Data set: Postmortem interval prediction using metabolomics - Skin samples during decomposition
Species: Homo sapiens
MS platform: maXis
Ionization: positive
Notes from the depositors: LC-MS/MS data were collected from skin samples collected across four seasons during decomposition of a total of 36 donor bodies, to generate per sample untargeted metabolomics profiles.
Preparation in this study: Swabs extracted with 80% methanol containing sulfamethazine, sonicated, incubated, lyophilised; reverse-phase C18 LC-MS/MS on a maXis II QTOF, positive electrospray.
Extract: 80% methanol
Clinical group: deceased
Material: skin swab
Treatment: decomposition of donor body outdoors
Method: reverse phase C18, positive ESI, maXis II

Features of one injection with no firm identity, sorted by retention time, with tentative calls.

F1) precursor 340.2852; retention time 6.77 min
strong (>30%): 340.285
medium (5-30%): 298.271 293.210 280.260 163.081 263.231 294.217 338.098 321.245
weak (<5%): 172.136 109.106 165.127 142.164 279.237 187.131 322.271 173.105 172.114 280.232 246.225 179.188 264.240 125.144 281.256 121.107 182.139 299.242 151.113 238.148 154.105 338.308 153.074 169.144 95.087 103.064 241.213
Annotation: Tentative composition C20H38NO3+.

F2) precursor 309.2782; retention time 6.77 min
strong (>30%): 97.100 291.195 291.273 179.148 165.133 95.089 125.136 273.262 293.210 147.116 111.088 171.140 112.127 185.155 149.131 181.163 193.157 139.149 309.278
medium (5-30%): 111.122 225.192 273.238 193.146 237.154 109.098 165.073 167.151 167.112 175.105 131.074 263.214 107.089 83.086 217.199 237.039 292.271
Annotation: Ion formula C20H37O2+; adduct and structure open. Some main peaks are unassigned, so the spectrum may be mixed.

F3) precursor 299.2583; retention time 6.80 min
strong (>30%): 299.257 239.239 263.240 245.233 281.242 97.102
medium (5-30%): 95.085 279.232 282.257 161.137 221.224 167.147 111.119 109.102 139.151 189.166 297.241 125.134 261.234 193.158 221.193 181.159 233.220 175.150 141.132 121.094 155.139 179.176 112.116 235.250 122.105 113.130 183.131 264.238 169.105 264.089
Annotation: Tentative composition C18H35O3+.

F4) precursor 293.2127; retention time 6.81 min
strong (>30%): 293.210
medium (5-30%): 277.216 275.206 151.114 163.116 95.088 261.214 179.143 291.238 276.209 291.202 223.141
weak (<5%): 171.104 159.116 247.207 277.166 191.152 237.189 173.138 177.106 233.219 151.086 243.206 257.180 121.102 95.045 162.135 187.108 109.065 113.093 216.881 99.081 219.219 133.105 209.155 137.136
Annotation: Ion formula C18H29O3+; adduct and structure open. A better scan would help confirm this.

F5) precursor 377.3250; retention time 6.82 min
strong (>30%): 377.324 [precursor] 195.122 [C8H19O5+]
medium (5-30%): 133.088 89.057 177.111 195.072 113.135 360.286 305.218 91.056 [C7H7+] 275.209 196.100 375.307 375.337 85.099 165.167 306.230 141.167 166.952 277.191 302.242 341.281
weak (<5%): 295.161 259.203 331.237 123.110 262.232 133.035 196.129 151.088 349.141 245.197 111.067 320.228 323.171 173.124
Annotation: Tentative composition C21H45O5+. Confidence 0.57.
Chance of each structure for C21H44O5 [M+H]+: 2-[2-[2-(2-tridecoxyethoxy)ethoxy]ethoxy]ethanol, CCCCCCCCCCCCCOCCOCCOCCOCCO, p=38%; other, p=62%

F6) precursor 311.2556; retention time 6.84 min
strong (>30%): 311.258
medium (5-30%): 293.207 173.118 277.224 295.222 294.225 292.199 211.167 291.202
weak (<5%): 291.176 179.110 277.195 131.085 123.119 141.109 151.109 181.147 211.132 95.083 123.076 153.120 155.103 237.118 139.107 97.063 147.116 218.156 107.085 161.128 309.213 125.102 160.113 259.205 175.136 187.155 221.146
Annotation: Tentative composition C19H35O3+. A better scan would help confirm this.

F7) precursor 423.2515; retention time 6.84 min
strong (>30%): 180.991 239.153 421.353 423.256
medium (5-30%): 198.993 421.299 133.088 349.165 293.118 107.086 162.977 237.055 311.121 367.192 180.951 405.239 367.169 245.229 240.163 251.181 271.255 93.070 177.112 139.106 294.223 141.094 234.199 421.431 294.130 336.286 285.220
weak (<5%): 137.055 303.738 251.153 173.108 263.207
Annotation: Tentative composition C20H40O7P+.

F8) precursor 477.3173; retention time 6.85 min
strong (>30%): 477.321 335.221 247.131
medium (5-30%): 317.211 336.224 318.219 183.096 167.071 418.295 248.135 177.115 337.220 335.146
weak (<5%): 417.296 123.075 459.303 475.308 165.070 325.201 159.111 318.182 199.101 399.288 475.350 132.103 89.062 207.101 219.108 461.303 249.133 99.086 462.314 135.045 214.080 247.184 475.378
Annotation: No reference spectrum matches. Formula candidates: C23H45N2O8+ (score 0.24, explains 94%).

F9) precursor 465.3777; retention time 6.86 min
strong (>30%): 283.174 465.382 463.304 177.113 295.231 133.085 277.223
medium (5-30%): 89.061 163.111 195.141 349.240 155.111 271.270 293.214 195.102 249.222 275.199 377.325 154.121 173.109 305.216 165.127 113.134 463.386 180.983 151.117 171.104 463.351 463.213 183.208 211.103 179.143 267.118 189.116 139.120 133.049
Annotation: Tentative composition C25H53O7+. A better scan would help confirm this.

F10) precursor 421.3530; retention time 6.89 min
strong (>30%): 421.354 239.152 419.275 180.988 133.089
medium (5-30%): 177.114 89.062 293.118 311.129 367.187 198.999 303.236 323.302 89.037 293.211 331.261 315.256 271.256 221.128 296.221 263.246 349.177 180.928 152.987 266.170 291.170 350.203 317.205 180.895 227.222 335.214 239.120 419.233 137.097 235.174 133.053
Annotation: Tentative composition C23H49O6+. A better scan would help confirm this.

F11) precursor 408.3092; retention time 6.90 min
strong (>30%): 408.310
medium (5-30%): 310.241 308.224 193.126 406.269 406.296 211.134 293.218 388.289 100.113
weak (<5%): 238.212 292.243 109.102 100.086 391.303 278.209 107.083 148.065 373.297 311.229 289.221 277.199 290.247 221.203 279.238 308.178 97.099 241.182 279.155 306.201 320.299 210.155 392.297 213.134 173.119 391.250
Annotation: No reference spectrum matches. Formula: undetermined. Small ions: 109.102 C8H13+, 100.113 C6H14N+.

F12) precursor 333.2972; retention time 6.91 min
strong (>30%): 151.097 [C6H15O4+]
medium (5-30%): 333.296 89.058 133.090 149.061 113.133 [C8H17+] 93.070 [C7H9+] 110.083 159.095 94.072 127.147 [C9H19+] 207.027 331.195 181.181 217.192 175.150 [C13H19+] 277.051 189.158 133.073 152.099 260.170 227.239 [C15H31O+] 301.224
weak (<5%): 176.066 259.220 261.175 301.168 223.128 315.123 243.166 171.093 153.089 331.158 282.258 314.215 114.136
Annotation: Tentative composition C19H41O4+. Confidence 0.63.
Chance of each structure for C19H40O4 [M+H]+: 2-[2-(2-tridecoxyethoxy)ethoxy]ethanol, CCCCCCCCCCCCCOCCOCCOCCO, p=45%; other, p=55%

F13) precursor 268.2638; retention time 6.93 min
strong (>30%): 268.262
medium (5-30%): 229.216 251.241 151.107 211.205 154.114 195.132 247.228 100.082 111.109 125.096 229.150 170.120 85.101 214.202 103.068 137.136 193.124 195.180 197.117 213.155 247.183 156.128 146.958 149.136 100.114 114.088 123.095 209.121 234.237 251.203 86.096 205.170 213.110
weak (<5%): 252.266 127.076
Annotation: Tentative composition C17H34NO+. A better scan would help confirm this.

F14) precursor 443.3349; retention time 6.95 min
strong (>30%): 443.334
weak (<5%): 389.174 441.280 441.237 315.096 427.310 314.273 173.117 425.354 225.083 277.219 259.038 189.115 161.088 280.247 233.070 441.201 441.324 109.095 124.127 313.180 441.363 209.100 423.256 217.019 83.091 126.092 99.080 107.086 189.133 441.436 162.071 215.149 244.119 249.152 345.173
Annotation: Tentative composition C23H48NaO6+. Another ion of the same compound would help confirm this.

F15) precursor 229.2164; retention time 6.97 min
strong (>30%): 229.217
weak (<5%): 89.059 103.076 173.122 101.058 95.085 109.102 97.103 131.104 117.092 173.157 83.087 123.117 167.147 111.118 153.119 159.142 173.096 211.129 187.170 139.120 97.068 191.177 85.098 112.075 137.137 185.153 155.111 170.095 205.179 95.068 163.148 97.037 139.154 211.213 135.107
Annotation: Ion formula C14H29O2+; adduct and structure open.
